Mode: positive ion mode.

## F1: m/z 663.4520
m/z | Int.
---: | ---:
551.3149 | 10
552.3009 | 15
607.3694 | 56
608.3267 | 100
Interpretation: Composition C42H64O4P+; not identified further. A better scan would help confirm this. Much of the strong signal is not assigned to this ion. Elutes at 21.0 min.

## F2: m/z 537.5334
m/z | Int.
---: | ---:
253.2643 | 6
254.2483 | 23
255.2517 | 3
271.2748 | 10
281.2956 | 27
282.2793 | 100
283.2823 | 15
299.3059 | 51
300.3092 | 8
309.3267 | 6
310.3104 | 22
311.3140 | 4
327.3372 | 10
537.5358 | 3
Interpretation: [M+H]+ of C34H68N2O2; a weak lead is N-[2-(hexadecanoylamino)ethyl]hexadecanamide, CCCCCCCCCCCCCCCC(=O)NCCNC(=O)CCCCCCCCCCCCCCC or something close to it. Class: Fatty Acyls. Confidence 0.56. Elutes at 21.2 min.
Ranked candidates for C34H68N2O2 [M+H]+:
N-[2-(hexadecanoylamino)ethyl]hexadecanamide, CCCCCCCCCCCCCCCC(=O)NCCNC(=O)CCCCCCCCCCCCCCC 56%
CCCCCCCCCCCCCCCCCC(=O)NCCNC(=O)CCCCCCCCCCCCC (in silico) 4%
something else 40%
Peaks:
253.2643 C16H33N2+
254.2483 C16H32NO+
271.2748 C16H35N2O+
281.2956 C18H37N2+
282.2793 C18H36NO+
299.3059 C18H39N2O+
309.3267 C20H41N2+
310.3104 C20H40NO+
327.3372 C20H43N2O+
537.5358 precursor

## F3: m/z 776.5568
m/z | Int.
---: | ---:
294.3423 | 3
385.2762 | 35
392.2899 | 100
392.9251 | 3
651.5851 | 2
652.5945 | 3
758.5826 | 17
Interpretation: Composition C45H79NO7P+; not identified further. Elutes at 21.3 min.

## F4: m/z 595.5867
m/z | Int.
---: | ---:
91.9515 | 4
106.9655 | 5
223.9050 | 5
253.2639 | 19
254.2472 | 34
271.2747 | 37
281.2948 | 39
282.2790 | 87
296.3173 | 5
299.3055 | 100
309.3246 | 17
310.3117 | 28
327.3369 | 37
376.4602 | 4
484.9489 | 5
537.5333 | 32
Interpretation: Candidate ion formulas, none certain: C36H75N4O2+ 0.54. Top candidate: [M+H]+ of C36H74N4O2. If C36H75N4O2+: fragments: 537.5333 C34H69N2O2+, 327.3369 C20H43N2O+, 299.3055 C18H39N2O+, 282.2790 C18H36NO+, 281.2948 C18H37N2+, 271.2747 C16H35N2O+, 254.2472 C16H32NO+, 253.2639 C16H33N2+. Elutes at 21.3 min.

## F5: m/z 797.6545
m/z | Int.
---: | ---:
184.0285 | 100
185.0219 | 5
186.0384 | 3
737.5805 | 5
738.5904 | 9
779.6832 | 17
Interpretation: Likely the lipid SM 41:3;O2 (C46H89N2O6P, [M+H]+). A better scan would help confirm this. Confidence 0.76. Elutes at 21.3 min.
Peaks:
184.0285 C8H9O3P+•

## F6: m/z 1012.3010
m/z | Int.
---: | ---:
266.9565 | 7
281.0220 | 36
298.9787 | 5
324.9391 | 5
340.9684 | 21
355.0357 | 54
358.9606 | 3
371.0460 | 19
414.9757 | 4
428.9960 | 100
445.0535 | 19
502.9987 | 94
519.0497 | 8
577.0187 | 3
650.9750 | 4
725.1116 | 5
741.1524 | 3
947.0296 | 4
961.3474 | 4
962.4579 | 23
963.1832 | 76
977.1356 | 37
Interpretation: Reads as siloxane background ion. A better scan would help confirm this. Confidence 0.93. Elutes at 21.4 min.

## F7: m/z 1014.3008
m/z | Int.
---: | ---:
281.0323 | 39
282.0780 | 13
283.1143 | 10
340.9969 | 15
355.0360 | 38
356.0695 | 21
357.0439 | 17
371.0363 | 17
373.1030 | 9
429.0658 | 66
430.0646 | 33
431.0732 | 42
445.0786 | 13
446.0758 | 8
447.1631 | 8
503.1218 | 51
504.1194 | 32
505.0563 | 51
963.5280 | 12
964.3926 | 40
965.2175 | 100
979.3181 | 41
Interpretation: Reads as siloxane background ion. A better scan would help confirm this. Confidence 0.93. Elutes at 21.4 min.

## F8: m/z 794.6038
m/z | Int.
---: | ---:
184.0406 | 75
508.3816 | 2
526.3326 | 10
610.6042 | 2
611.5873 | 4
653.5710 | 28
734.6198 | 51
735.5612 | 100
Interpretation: Composition C46H85NO7P+; not identified further. A better scan would help confirm this. Elutes at 21.4 min.

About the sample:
Species: Homo sapiens
Preparation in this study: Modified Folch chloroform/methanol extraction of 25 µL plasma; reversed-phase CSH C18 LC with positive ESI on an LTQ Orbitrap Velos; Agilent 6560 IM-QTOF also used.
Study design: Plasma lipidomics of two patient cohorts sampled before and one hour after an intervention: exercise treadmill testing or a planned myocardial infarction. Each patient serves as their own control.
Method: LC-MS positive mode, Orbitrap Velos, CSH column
Material: plasma
Extract: modified Folch chloroform/methanol
Title: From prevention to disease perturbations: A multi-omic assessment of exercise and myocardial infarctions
